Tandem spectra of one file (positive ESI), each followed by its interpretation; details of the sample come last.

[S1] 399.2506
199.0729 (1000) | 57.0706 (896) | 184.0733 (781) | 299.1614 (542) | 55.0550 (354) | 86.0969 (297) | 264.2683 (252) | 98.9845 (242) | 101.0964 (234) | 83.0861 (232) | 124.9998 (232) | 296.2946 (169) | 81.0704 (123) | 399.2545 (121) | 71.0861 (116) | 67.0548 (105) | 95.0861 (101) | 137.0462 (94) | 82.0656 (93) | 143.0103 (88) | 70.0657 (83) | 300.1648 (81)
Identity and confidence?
Fragments with one fitting formula: 137.0462 C5H5N4O+, 101.0964 C6H13O+, 95.0861 C7H11+, 86.0969 C5H12N+, 83.0861 C6H11+, 82.0656 C5H8N+, 81.0704 C6H9+, 71.0861 C5H11+, 70.0657 C4H8N+, 67.0548 C5H7+, 57.0706 C4H9+, 55.0550 C4H7+. No confident formula. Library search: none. Eluted at 3.0 min.

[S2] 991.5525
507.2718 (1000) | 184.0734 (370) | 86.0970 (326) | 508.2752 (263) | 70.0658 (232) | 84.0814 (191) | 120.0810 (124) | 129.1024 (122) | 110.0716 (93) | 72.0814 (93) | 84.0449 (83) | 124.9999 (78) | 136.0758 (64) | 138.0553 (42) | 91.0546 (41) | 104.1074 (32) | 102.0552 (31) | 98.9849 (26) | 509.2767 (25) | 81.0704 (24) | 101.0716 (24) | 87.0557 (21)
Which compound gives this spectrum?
Fragments with one fitting formula: 120.0810 C8H10N+, 110.0716 C5H8N3+, 86.0970 C5H12N+, 84.0814 C5H10N+, 84.0449 C4H6NO+, 72.0814 C4H10N+, 70.0658 C4H8N+. Often a marker: 84.0814 (lysine or pipecolate immonium), 70.0658 (proline immonium); isomers are possible. No confident formula. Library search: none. Eluted at 3.1 min.

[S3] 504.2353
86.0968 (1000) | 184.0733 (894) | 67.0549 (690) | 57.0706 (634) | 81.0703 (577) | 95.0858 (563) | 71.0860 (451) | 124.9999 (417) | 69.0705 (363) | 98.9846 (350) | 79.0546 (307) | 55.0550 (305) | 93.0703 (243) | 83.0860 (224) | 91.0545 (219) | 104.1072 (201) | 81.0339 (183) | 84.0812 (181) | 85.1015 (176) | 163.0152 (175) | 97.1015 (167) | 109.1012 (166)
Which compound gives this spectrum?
Fragments with one fitting formula: 109.1012 C8H13+, 104.1072 C5H14NO+, 97.1015 C7H13+, 95.0858 C7H11+, 93.0703 C7H9+, 91.0545 C7H7+, 86.0968 C5H12N+, 85.1015 C6H13+, 84.0812 C5H10N+, 83.0860 C6H11+, 81.0703 C6H9+, 81.0339 C5H5O+, 79.0546 C6H7+, 71.0860 C5H11+, 69.0705 C5H9+, 67.0549 C5H7+, 57.0706 C4H9+, 55.0550 C4H7+. Often a marker: 104.1072 (choline), 91.0545 (benzyl or tropylium), 84.0812 (lysine or pipecolate immonium); isomers are possible. Ranked ion formulas (unconfirmed): C23H39NO9P+ (100% of fragment height). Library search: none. Eluted at 5.7 min.

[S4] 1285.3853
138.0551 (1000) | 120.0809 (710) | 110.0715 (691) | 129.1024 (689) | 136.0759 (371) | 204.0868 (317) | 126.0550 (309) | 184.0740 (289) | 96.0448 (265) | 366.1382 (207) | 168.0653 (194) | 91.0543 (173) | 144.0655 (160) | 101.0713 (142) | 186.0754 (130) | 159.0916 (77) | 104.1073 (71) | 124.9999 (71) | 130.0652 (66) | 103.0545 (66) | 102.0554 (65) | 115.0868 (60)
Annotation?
Fragments with one fitting formula: 159.0916 C10H11N2+, 144.0655 C6H10NO3+, 130.0652 C9H8N+, 120.0809 C8H10N+, 115.0868 C5H11N2O+, 110.0715 C5H8N3+, 104.1073 C5H14NO+, 103.0545 C8H7+, 102.0554 C4H8NO2+, 101.0713 C4H9N2O+, 96.0448 C5H6NO+, 91.0543 C7H7+. Often a marker: 120.0809 (phenylalanine immonium), 110.0715 (histidine immonium), 91.0543 (benzyl or tropylium); isomers are possible. No confident formula. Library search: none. Eluted at 5.8 min.

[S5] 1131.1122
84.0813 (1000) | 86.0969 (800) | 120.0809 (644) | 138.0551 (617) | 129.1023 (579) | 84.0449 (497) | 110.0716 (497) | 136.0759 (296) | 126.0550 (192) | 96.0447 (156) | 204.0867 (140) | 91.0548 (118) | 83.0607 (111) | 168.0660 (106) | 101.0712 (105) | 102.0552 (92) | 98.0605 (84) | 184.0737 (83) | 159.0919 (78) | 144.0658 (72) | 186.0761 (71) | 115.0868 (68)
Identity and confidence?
Fragments with one fitting formula: 159.0919 C10H11N2+, 144.0658 C6H10NO3+, 120.0809 C8H10N+, 115.0868 C5H11N2O+, 110.0716 C5H8N3+, 102.0552 C4H8NO2+, 101.0712 C4H9N2O+, 98.0605 C5H8NO+, 96.0447 C5H6NO+, 91.0548 C7H7+, 86.0969 C5H12N+, 84.0813 C5H10N+, 84.0449 C4H6NO+, 83.0607 C4H7N2+. Often a marker: 120.0809 (phenylalanine immonium), 110.0716 (histidine immonium), 84.0813 (lysine or pipecolate immonium); isomers are possible. No confident formula. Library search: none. Eluted at 5.9 min.

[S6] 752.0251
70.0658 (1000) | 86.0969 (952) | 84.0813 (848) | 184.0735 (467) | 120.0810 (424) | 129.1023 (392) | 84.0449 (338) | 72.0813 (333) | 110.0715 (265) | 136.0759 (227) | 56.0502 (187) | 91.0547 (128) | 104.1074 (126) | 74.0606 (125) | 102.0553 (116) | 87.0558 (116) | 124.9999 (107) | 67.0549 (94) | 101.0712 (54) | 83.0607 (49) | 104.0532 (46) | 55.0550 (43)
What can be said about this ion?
Fragments with one fitting formula: 120.0810 C8H10N+, 110.0715 C5H8N3+, 104.1074 C5H14NO+, 102.0553 C4H8NO2+, 101.0712 C4H9N2O+, 91.0547 C7H7+, 87.0558 C3H7N2O+, 86.0969 C5H12N+, 84.0813 C5H10N+, 84.0449 C4H6NO+, 74.0606 C3H8NO+, 72.0813 C4H10N+, 70.0658 C4H8N+, 67.0549 C5H7+, 56.0502 C3H6N+. Often a marker: 120.0810 (phenylalanine immonium), 110.0715 (histidine immonium), 84.0813 (lysine or pipecolate immonium); isomers are possible. No confident formula. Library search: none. Eluted at 5.9 min.

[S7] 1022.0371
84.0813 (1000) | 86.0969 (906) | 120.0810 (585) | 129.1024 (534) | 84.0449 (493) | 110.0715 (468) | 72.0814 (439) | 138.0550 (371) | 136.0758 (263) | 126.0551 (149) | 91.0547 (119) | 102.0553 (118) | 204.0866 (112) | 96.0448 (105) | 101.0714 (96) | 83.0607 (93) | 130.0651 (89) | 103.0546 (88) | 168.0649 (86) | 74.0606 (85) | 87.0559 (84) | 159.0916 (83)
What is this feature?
Fragments with one fitting formula: 159.0916 C10H11N2+, 130.0651 C9H8N+, 120.0810 C8H10N+, 110.0715 C5H8N3+, 103.0546 C8H7+, 102.0553 C4H8NO2+, 101.0714 C4H9N2O+, 96.0448 C5H6NO+, 91.0547 C7H7+, 87.0559 C3H7N2O+, 86.0969 C5H12N+, 84.0813 C5H10N+, 84.0449 C4H6NO+, 83.0607 C4H7N2+, 74.0606 C3H8NO+, 72.0814 C4H10N+. Often a marker: 120.0810 (phenylalanine immonium), 110.0715 (histidine immonium), 84.0813 (lysine or pipecolate immonium); isomers are possible. No confident formula. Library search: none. Eluted at 5.9 min.

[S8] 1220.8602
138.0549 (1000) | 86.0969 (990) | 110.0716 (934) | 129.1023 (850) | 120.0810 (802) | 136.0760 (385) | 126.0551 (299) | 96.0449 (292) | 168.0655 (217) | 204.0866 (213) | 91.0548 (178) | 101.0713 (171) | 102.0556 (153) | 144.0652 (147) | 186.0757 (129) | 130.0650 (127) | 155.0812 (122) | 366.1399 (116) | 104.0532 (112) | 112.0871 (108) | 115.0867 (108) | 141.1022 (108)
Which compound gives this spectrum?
Fragments with one fitting formula: 144.0652 C6H10NO3+, 130.0650 C9H8N+, 120.0810 C8H10N+, 115.0867 C5H11N2O+, 112.0871 C5H10N3+, 110.0716 C5H8N3+, 102.0556 C4H8NO2+, 101.0713 C4H9N2O+, 96.0449 C5H6NO+, 91.0548 C7H7+, 86.0969 C5H12N+. Often a marker: 120.0810 (phenylalanine immonium), 110.0716 (histidine immonium), 91.0548 (benzyl or tropylium); isomers are possible. No confident formula. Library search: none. Eluted at 5.9 min.

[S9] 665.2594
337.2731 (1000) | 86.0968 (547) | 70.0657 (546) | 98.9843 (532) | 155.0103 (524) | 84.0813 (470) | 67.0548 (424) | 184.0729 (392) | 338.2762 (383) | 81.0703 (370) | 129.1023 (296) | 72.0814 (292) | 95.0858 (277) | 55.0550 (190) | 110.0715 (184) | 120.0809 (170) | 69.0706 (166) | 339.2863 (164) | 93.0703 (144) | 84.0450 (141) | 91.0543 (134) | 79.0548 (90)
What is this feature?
Fragments with one fitting formula: 120.0809 C8H10N+, 110.0715 C5H8N3+, 95.0858 C7H11+, 93.0703 C7H9+, 91.0543 C7H7+, 86.0968 C5H12N+, 84.0813 C5H10N+, 84.0450 C4H6NO+, 81.0703 C6H9+, 79.0548 C6H7+, 72.0814 C4H10N+, 70.0657 C4H8N+, 69.0706 C5H9+, 67.0548 C5H7+, 55.0550 C4H7+. Often a marker: 120.0809 (phenylalanine immonium), 110.0715 (histidine immonium), 84.0813 (lysine or pipecolate immonium); isomers are possible. No confident formula. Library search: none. Eluted at 6.0 min.

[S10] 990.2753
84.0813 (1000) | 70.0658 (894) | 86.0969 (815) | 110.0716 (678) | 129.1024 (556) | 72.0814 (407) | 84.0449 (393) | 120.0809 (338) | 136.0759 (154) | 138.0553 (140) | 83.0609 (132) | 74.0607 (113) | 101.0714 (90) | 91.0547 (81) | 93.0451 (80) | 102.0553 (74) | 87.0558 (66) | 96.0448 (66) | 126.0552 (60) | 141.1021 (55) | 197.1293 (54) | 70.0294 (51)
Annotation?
Fragments with one fitting formula: 138.0553 C7H8NO2+, 126.0552 C6H8NO2+, 120.0809 C8H10N+, 110.0716 C5H8N3+, 102.0553 C4H8NO2+, 101.0714 C4H9N2O+, 96.0448 C5H6NO+, 93.0451 C5H5N2+, 91.0547 C7H7+, 87.0558 C3H7N2O+, 86.0969 C5H12N+, 84.0813 C5H10N+, 84.0449 C4H6NO+, 83.0609 C4H7N2+, 74.0607 C3H8NO+, 72.0814 C4H10N+, 70.0658 C4H8N+, 70.0294 C3H4NO+. Often a marker: 120.0809 (phenylalanine immonium), 110.0716 (histidine immonium), 86.0969 (leucine or isoleucine immonium); isomers are possible. No confident formula. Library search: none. Eluted at 6.0 min.

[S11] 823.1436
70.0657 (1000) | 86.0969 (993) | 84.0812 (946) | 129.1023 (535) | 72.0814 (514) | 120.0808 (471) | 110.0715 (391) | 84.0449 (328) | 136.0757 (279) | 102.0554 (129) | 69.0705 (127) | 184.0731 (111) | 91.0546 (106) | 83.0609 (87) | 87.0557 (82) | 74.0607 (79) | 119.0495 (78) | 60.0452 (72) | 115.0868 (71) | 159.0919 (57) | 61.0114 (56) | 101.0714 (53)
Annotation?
Fragments with one fitting formula: 159.0919 C10H11N2+, 120.0808 C8H10N+, 115.0868 C5H11N2O+, 110.0715 C5H8N3+, 102.0554 C4H8NO2+, 101.0714 C4H9N2O+, 91.0546 C7H7+, 87.0557 C3H7N2O+, 86.0969 C5H12N+, 84.0812 C5H10N+, 84.0449 C4H6NO+, 83.0609 C4H7N2+, 74.0607 C3H8NO+, 72.0814 C4H10N+, 70.0657 C4H8N+, 69.0705 C5H9+, 60.0452 C2H6NO+. Often a marker: 120.0808 (phenylalanine immonium), 110.0715 (histidine immonium), 84.0812 (lysine or pipecolate immonium); isomers are possible. No confident formula. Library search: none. Eluted at 6.0 min.

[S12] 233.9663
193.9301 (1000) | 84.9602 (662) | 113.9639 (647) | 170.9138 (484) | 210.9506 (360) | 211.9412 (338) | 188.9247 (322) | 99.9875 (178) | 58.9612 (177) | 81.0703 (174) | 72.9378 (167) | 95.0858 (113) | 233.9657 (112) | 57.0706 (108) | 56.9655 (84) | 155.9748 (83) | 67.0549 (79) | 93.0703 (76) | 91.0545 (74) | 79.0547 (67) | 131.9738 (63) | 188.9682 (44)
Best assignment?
Reads as inorganic or metal-containing ion. Eluted at 6.0 min.

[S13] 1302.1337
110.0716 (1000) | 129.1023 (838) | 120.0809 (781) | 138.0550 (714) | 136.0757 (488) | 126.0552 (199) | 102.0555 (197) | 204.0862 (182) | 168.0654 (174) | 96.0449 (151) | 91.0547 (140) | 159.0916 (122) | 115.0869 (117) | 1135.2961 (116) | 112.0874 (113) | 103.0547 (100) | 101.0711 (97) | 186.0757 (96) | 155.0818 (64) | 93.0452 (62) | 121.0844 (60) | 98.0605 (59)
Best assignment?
Fragments with one fitting formula: 159.0916 C10H11N2+, 120.0809 C8H10N+, 115.0869 C5H11N2O+, 110.0716 C5H8N3+, 103.0547 C8H7+, 102.0555 C4H8NO2+, 101.0711 C4H9N2O+, 98.0605 C5H8NO+, 96.0449 C5H6NO+, 93.0452 C5H5N2+, 91.0547 C7H7+. Often a marker: 120.0809 (phenylalanine immonium), 110.0716 (histidine immonium); isomers are possible. No confident formula. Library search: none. Eluted at 6.0 min.

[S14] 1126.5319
84.0813 (1000) (C5H10N+) | 86.0969 (726) (C5H12N+) | 110.0715 (628) (C5H8N3+) | 129.1023 (546) (C6H13N2O+) | 120.0810 (476) (C8H10N+) | 84.0449 (464) (C4H6NO+) | 138.0549 (316) (C7H8NO2+) | 136.0755 (256) (C8H10NO+) | 91.0546 (166) (C7H7+) | 93.0450 (112) (C5H5N2+) | 83.0608 (111) (C4H7N2+) | 126.0549 (110) (C6H8NO2+) | 102.0554 (106) (C4H8NO2+) | 96.0447 (91) (C5H6NO+) | 104.0531 (87) | 101.0712 (85) (C4H9N2O+) | 159.0916 (79) (C10H11N2+) | 204.0866 (79) (C8H14NO5+) | 112.0871 (77) (C5H10N3+) | 168.0650 (69) | 103.0548 (67) (C8H7+) | 141.0659 (65) (C6H9N2O2+)
What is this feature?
Tentative composition C54H72N13O14+. Eluted at 6.0 min.

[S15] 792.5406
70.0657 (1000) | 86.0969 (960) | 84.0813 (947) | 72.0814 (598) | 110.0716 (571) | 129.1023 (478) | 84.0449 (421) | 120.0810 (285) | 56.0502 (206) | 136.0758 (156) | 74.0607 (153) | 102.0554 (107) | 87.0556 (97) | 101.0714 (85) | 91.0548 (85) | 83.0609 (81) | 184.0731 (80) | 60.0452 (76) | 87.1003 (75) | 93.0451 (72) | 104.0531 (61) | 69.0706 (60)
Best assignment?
Fragments with one fitting formula: 120.0810 C8H10N+, 110.0716 C5H8N3+, 102.0554 C4H8NO2+, 101.0714 C4H9N2O+, 93.0451 C5H5N2+, 91.0548 C7H7+, 87.0556 C3H7N2O+, 86.0969 C5H12N+, 84.0813 C5H10N+, 84.0449 C4H6NO+, 83.0609 C4H7N2+, 74.0607 C3H8NO+, 72.0814 C4H10N+, 70.0657 C4H8N+, 69.0706 C5H9+, 60.0452 C2H6NO+, 56.0502 C3H6N+. Often a marker: 120.0810 (phenylalanine immonium), 110.0716 (histidine immonium), 84.0813 (lysine or pipecolate immonium); isomers are possible. No confident formula. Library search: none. Eluted at 6.0 min.

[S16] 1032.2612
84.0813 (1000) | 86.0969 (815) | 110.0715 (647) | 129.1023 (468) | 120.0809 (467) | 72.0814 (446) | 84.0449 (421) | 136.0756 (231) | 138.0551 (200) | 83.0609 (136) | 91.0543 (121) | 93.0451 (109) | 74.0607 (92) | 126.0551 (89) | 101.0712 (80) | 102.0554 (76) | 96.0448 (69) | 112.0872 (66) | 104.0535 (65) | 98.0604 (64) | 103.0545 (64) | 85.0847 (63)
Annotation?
Fragments with one fitting formula: 120.0809 C8H10N+, 112.0872 C5H10N3+, 110.0715 C5H8N3+, 103.0545 C8H7+, 102.0554 C4H8NO2+, 101.0712 C4H9N2O+, 98.0604 C5H8NO+, 96.0448 C5H6NO+, 93.0451 C5H5N2+, 91.0543 C7H7+, 86.0969 C5H12N+, 84.0813 C5H10N+, 84.0449 C4H6NO+, 83.0609 C4H7N2+, 74.0607 C3H8NO+, 72.0814 C4H10N+. Often a marker: 120.0809 (phenylalanine immonium), 110.0715 (histidine immonium), 86.0969 (leucine or isoleucine immonium); isomers are possible. No confident formula. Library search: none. Eluted at 6.1 min.

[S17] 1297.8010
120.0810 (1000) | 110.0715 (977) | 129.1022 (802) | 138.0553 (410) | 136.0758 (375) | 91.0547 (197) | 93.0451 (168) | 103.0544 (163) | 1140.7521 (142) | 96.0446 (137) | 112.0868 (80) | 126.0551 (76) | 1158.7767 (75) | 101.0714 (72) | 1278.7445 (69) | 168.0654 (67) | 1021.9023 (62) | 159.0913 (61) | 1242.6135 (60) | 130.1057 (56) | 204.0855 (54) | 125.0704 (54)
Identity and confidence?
Fragments with one fitting formula: 138.0553 C7H8NO2+, 120.0810 C8H10N+, 112.0868 C5H10N3+, 110.0715 C5H8N3+, 103.0544 C8H7+, 101.0714 C4H9N2O+, 93.0451 C5H5N2+, 91.0547 C7H7+. Often a marker: 120.0810 (phenylalanine immonium), 110.0715 (histidine immonium), 91.0547 (benzyl or tropylium); isomers are possible. No confident formula. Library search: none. Eluted at 6.1 min.

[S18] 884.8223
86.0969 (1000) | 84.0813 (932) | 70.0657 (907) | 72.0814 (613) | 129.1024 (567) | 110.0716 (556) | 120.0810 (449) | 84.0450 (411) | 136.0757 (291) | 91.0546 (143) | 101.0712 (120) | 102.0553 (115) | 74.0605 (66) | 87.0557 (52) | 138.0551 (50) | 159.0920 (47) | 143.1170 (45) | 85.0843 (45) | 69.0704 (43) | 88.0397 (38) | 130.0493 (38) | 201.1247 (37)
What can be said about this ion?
Fragments with one fitting formula: 120.0810 C8H10N+, 110.0716 C5H8N3+, 102.0553 C4H8NO2+, 101.0712 C4H9N2O+, 91.0546 C7H7+, 87.0557 C3H7N2O+, 86.0969 C5H12N+, 84.0813 C5H10N+, 84.0450 C4H6NO+, 74.0605 C3H8NO+, 72.0814 C4H10N+, 70.0657 C4H8N+. Often a marker: 120.0810 (phenylalanine immonium), 110.0716 (histidine immonium), 86.0969 (leucine or isoleucine immonium); isomers are possible. No confident formula. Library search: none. Eluted at 6.1 min.

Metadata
Mass spectrometer: Q Exactive
Study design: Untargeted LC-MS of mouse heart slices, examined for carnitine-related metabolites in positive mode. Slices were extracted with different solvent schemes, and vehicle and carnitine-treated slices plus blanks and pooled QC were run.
Method: C8 column, positive mode, Q Exactive
Run type: blank
Project: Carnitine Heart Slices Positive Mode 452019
